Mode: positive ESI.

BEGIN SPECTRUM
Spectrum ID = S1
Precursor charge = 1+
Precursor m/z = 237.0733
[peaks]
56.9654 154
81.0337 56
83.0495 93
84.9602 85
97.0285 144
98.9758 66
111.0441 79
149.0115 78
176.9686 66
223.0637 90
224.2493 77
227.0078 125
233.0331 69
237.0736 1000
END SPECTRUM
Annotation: Fragments with one fitting formula: 111.0441 C6H7O2+, 97.0285 C5H5O2+, 83.0495 C5H7O+. RT 0.3 min.

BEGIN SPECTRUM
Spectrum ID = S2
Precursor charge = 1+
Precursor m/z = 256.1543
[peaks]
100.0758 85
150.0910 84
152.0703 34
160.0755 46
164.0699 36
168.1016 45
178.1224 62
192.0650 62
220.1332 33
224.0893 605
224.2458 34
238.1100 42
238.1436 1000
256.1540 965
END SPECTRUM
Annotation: Precursor loses H2O to 238.1436. Tentative composition C13H22NO4+. RT 0.3 min.

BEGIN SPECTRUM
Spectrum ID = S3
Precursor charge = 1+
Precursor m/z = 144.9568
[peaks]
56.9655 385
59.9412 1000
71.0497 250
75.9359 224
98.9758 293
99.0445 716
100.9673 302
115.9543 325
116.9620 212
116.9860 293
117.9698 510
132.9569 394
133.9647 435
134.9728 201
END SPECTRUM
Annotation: Reads as inorganic or metal-containing ion. RT 0.3 min.

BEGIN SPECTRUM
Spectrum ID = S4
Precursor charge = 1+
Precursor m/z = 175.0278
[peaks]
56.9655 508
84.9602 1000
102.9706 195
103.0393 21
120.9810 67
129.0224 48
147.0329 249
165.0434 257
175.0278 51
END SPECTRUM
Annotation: Reads as calcium adduct ion (CaC5H11O4+). RT 0.3 min.

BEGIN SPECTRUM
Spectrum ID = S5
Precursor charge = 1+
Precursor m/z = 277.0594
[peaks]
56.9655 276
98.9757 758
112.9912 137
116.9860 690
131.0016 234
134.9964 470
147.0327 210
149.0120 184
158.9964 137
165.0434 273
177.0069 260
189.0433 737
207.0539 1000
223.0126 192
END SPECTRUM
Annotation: Reads as calcium adduct ion (CaC9H17O7+). RT 0.3 min.

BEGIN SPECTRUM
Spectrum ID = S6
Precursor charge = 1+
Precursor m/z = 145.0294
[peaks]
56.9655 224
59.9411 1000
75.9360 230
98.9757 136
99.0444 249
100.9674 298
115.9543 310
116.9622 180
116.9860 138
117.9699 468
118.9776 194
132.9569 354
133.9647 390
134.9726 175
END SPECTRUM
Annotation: Ion formula C4H10NaO2S+; adduct and structure open. This ion alone may not settle the call. Much of the strong signal is not assigned to this ion. RT 0.3 min.

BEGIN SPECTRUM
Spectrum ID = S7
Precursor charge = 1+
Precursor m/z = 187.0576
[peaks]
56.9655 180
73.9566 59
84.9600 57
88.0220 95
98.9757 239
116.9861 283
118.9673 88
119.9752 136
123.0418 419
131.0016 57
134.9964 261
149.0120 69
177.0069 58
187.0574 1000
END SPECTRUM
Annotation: Precursor loses CH2O2 + H2O to 123.0418. Ion formula C6H12NaO5+; adduct and structure open. This ion alone may not settle the call. RT 0.3 min.

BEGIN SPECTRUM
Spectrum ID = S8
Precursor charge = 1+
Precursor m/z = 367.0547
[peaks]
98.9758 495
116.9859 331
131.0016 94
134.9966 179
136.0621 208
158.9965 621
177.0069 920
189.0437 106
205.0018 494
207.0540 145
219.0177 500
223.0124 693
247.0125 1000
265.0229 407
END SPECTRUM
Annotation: Reads as metal adduct ion. RT 0.3 min.

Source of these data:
Listed for the study as a whole: Botrytis cinerea, Bacillus subtilis
Mass spectrometer: Q Exactive HF
Study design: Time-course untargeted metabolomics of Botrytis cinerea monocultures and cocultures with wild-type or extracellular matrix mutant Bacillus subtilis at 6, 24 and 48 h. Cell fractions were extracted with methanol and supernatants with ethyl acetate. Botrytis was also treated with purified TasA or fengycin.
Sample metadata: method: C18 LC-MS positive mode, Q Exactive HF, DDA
Title: Botrytis-Bacillus - Interaction
